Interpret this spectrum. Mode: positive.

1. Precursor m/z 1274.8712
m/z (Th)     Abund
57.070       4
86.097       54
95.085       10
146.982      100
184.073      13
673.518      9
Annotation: Low-mass fragments fit 95.085 C7H11+, 86.097 C5H12N+. No formula scored well. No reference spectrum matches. Retention 410 s.
